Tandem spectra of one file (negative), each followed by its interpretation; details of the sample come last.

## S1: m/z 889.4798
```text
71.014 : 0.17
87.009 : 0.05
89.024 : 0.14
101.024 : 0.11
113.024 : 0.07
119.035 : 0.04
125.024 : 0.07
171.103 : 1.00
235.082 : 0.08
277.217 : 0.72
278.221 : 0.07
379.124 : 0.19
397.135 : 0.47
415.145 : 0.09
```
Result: Best ion formula, uncertain: C44H73O18-. Collision energy 27.5.
Peak assignments: 277.217: C18H29O2-; 171.103: C9H15O3-; 125.024: C6H5O3-; 119.035: C4H7O4-; 113.024: C5H5O3-; 101.024: C4H5O3-; 89.024: C3H5O3-; 87.009: C3H3O3-; 71.014: C3H3O2-

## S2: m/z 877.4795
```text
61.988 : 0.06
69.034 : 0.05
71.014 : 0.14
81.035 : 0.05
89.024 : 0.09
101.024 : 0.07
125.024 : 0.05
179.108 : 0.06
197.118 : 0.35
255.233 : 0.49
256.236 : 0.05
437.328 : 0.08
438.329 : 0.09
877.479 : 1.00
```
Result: Best ion formula, uncertain: C43H73O18-. Collision energy 27.5.
Peak assignments: 877.479: C43H73O18- (precursor); 437.328: C26H45O5-; 255.233: C16H31O2-; 197.118: C11H17O3-; 179.108: C11H15O2-; 125.024: C6H5O3-; 101.024: C4H5O3-; 89.024: C3H5O3-; 81.035: C5H5O-; 71.014: C3H3O2-; 69.034: C4H5O-

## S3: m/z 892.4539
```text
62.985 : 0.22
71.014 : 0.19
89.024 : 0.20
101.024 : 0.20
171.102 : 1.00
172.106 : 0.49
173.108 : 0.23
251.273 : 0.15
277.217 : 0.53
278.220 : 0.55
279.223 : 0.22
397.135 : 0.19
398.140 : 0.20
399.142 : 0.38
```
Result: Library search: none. No confident formula. Low-mass fragments fit 71.014 C3H3O2-. Collision energy 27.5.

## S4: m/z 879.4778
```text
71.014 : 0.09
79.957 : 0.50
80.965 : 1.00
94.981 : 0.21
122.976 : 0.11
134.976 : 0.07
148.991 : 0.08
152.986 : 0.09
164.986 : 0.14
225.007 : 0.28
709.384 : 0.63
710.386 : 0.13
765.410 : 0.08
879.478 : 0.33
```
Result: Tentatively the lipid SQDG 34:3;O4 (C43H76O16S, [M-H]-). Collision energy 27.5.
Peak assignments: 879.478: C43H75O16S- (precursor); 765.410: C40H61O14-; 709.384: C34H61O13S-; 225.007: C6H9O7S-; 164.986: C4H5O5S-; 152.986: C3H5O5S-; 148.991: C4H5O4S-; 134.976: C3H3O4S-; 122.976: C2H3O4S-; 94.981: CH3O3S-; 80.965: HO3S-; 71.014: C3H3O2-

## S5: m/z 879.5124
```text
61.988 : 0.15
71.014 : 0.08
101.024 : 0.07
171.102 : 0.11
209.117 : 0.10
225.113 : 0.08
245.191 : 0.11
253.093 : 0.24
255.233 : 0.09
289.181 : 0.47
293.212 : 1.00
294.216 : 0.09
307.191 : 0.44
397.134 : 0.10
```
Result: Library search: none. No confident formula. Low-mass fragments fit 101.024 C4H5O3-, 71.014 C3H3O2-. Collision energy 27.5.

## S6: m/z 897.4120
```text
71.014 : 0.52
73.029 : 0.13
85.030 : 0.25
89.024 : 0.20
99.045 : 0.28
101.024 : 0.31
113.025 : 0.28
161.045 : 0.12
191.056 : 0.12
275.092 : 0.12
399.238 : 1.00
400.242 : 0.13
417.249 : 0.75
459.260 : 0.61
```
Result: Best ion formula, uncertain: C44H65O19-. Collision energy 27.5.

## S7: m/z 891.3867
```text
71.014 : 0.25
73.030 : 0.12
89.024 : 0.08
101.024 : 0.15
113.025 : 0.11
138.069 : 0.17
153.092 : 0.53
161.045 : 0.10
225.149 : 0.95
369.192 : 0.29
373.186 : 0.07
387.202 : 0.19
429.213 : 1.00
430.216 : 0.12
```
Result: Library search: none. No confident formula. Low-mass fragments fit 113.025 C5H5O3-, 101.024 C4H5O3-, 89.024 C3H5O3-, 73.030 C3H5O2-, 71.014 C3H3O2-. Collision energy 27.5.

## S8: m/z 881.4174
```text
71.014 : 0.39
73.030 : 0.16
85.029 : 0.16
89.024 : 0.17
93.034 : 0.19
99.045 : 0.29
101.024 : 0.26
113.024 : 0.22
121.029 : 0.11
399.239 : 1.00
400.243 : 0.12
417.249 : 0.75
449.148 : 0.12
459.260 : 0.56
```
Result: Best ion formula, uncertain: C44H65O18-. Collision energy 27.5.
Peak assignments: 459.260: C23H39O9-; 449.148: C22H25O10-; 399.239: C21H35O7-; 121.029: C7H5O2-; 113.024: C5H5O3-; 101.024: C4H5O3-; 99.045: C5H7O2-; 93.034: C6H5O-; 89.024: C3H5O3-; 85.029: C4H5O2-; 73.030: C3H5O2-; 71.014: C3H3O2-

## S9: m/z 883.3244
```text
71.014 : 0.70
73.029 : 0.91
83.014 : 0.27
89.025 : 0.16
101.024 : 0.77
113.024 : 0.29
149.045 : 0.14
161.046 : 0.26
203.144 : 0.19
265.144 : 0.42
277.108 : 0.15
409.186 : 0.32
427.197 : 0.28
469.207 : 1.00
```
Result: Best ion formula, uncertain: C41H55O21-. Collision energy 27.5.
Peak assignments: 203.144: C14H19O-; 161.046: C6H9O5-; 149.045: C5H9O5-; 113.024: C5H5O3-; 101.024: C4H5O3-; 89.025: C3H5O3-; 83.014: C4H3O2-; 73.029: C3H5O2-; 71.014: C3H3O2-

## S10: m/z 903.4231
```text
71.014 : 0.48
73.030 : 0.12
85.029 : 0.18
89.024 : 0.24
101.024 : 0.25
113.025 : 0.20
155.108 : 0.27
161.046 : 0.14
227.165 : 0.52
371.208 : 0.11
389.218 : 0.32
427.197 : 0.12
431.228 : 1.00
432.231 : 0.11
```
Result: Best ion formula, uncertain: C43H67O20-. Collision energy 27.5.
Peak assignments: 389.218: C19H33O8-; 371.208: C19H31O7-; 227.165: C13H23O3-; 161.046: C6H9O5-; 155.108: C9H15O2-; 113.025: C5H5O3-; 101.024: C4H5O3-; 89.024: C3H5O3-; 85.029: C4H5O2-; 73.030: C3H5O2-; 71.014: C3H3O2-

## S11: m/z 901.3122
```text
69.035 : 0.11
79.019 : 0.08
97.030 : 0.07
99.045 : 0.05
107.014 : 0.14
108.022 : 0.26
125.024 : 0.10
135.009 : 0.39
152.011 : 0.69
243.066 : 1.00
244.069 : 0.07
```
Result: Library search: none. No confident formula. Low-mass fragments fit 125.024 C6H5O3-, 97.030 C5H5O2-, 79.019 C5H3O-, 69.035 C4H5O-. Collision energy 27.5.

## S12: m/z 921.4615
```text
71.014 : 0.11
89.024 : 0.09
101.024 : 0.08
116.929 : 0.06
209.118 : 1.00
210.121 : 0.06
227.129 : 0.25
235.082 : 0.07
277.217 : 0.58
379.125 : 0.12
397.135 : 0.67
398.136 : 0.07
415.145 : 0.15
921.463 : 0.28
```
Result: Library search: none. No confident formula. Low-mass fragments fit 101.024 C4H5O3-, 89.024 C3H5O3-, 71.014 C3H3O2-. Collision energy 27.5.

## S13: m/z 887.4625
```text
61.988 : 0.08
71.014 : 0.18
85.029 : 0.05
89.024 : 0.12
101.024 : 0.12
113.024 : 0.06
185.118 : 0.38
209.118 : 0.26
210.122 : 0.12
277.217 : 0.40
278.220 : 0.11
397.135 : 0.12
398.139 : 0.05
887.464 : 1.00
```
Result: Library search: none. No confident formula. Low-mass fragments fit 113.024 C5H5O3-, 101.024 C4H5O3-, 89.024 C3H5O3-, 85.029 C4H5O2-, 71.014 C3H3O2-. Often a marker: 89.024 (lactate); isomers are possible. Collision energy 27.5.

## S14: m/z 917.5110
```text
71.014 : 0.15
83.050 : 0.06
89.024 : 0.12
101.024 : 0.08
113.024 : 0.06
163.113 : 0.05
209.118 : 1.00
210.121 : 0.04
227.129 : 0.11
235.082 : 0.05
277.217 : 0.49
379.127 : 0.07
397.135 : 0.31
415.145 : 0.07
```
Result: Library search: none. No confident formula. Low-mass fragments fit 113.024 C5H5O3-, 101.024 C4H5O3-, 89.024 C3H5O3-, 83.050 C5H7O-, 71.014 C3H3O2-. Collision energy 27.5.

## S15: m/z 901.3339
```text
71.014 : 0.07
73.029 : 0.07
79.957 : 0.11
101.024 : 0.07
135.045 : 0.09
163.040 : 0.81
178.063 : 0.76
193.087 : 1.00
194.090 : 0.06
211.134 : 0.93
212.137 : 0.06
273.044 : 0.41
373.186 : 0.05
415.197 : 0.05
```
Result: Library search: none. No confident formula. Low-mass fragments fit 101.024 C4H5O3-, 73.029 C3H5O2-, 71.014 C3H3O2-. Collision energy 27.5.

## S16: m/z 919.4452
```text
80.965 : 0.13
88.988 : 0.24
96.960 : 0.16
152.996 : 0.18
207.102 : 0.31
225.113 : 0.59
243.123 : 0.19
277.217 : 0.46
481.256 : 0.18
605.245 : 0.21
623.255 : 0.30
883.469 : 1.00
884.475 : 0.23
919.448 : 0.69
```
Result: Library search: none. No confident formula. Neutral losses: HCl to 883.469. Collision energy 27.5.

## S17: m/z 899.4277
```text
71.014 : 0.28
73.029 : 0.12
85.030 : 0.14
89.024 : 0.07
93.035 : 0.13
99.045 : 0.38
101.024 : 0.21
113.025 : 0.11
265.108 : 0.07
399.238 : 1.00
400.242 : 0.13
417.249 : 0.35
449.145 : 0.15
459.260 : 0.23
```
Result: Best ion formula, uncertain: C44H67O19-. Collision energy 27.5.
Peak assignments: 459.260: C23H39O9-; 449.145: C22H25O10-; 265.108: C14H17O5-; 113.025: C5H5O3-; 101.024: C4H5O3-; 99.045: C5H7O2-; 93.035: C6H5O-; 89.024: C3H5O3-; 85.030: C4H5O2-; 73.029: C3H5O2-; 71.014: C3H3O2-

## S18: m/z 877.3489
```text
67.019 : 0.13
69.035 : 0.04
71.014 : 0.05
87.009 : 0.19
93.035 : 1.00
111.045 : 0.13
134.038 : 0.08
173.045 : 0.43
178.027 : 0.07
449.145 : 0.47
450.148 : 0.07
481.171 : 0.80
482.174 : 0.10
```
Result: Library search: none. No confident formula. Low-mass fragments fit 111.045 C6H7O2-, 93.035 C6H5O-, 87.009 C3H3O3-, 67.019 C4H3O-. Often a marker: 93.035 (phenolate); isomers are possible. Collision energy 27.5.

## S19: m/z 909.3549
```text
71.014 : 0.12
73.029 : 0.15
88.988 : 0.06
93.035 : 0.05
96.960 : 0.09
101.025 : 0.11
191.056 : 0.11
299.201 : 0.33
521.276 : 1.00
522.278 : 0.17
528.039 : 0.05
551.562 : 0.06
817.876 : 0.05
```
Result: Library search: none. No confident formula. Low-mass fragments fit 101.025 C4H5O3-, 93.035 C6H5O-, 73.029 C3H5O2-, 71.014 C3H3O2-. Collision energy 27.5.

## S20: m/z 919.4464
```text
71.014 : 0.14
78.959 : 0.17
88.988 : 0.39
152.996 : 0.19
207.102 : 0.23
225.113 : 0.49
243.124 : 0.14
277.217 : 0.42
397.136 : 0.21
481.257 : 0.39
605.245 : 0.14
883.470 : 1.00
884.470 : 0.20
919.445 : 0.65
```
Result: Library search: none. No confident formula. Neutral losses: HCl to 883.470. Low-mass fragments fit 71.014 C3H3O2-. Collision energy 27.5.

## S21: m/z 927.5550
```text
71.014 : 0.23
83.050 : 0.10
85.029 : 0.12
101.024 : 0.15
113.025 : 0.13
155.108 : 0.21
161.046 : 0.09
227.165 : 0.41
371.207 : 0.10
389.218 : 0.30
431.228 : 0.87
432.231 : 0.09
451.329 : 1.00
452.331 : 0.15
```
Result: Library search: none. No confident formula. Low-mass fragments fit 155.108 C9H15O2-, 113.025 C5H5O3-, 101.024 C4H5O3-, 85.029 C4H5O2-, 83.050 C5H7O-, 71.014 C3H3O2-. Collision energy 27.5.

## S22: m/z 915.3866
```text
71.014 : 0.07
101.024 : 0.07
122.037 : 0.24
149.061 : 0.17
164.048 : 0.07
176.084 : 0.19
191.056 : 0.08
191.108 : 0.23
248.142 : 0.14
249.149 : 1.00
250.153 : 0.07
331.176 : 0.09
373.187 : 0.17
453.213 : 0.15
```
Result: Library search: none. No confident formula. Low-mass fragments fit 101.024 C4H5O3-, 71.014 C3H3O2-. Collision energy 27.5.

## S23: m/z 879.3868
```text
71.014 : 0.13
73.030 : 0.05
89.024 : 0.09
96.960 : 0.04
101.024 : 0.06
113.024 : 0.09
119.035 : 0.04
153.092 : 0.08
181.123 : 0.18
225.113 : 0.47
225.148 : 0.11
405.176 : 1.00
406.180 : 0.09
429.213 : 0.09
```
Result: Best ion formula, uncertain: C40H63O21-. Collision energy 27.5.

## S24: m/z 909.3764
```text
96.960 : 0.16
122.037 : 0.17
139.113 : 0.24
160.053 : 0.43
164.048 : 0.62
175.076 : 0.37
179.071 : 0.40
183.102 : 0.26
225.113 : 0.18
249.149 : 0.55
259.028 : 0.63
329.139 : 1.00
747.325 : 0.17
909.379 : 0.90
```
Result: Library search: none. No confident formula. Neutral losses: C6H10O5 to 747.325. Low-mass fragments fit 139.113 C9H15O-. Collision energy 27.5.

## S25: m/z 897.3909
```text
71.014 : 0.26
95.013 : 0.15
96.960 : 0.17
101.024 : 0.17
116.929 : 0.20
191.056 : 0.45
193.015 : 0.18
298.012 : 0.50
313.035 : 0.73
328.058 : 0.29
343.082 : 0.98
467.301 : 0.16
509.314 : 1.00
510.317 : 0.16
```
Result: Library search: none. No confident formula. Low-mass fragments fit 101.024 C4H5O3-, 71.014 C3H3O2-. Collision energy 27.5.

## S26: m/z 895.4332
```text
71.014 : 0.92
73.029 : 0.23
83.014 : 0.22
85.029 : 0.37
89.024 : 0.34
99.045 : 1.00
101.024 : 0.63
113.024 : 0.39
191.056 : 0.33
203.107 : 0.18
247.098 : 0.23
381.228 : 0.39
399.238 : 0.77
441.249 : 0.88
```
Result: Best ion formula, uncertain: C45H67O18-. Collision energy 27.5.
Peak assignments: 247.098: C14H15O4-; 191.056: C7H11O6-; 113.024: C5H5O3-; 101.024: C4H5O3-; 99.045: C5H7O2-; 89.024: C3H5O3-; 85.029: C4H5O2-; 83.014: C4H3O2-; 73.029: C3H5O2-; 71.014: C3H3O2-

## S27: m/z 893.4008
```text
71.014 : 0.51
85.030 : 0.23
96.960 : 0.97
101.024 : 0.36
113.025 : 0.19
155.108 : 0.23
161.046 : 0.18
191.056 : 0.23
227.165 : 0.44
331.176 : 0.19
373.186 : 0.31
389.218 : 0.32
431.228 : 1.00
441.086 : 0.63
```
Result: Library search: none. No confident formula. Low-mass fragments fit 161.046 C6H9O5-, 155.108 C9H15O2-, 113.025 C5H5O3-, 101.024 C4H5O3-, 85.030 C4H5O2-, 71.014 C3H3O2-. Often a marker: 161.046 (hexose fragment), 113.025 (hexuronic acid or hexose fragment); isomers are possible. Collision energy 27.5.

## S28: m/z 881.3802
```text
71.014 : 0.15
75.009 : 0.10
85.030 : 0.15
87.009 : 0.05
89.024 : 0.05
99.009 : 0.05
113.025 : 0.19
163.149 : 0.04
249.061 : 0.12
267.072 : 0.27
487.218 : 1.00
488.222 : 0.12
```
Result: Best ion formula, uncertain: C43H61O19-. Collision energy 27.5.

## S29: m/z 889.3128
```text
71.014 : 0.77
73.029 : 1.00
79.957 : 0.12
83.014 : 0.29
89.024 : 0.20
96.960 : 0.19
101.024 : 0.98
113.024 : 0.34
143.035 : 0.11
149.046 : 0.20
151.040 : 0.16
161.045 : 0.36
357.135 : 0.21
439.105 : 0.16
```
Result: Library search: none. No confident formula. Low-mass fragments fit 151.040 C8H7O3-, 113.024 C5H5O3-, 101.024 C4H5O3-, 89.024 C3H5O3-, 83.014 C4H3O2-, 73.029 C3H5O2-, 71.014 C3H3O2-. Often a marker: 113.024 (hexuronic acid or hexose fragment), 89.024 (lactate); isomers are possible. Collision energy 27.5.

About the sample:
Species named by the depositors: Helianthus annuus
MS platform: Q Exactive
Study: Reference metabolome of Helianthus annuus, several tissues, redundant spectra removed
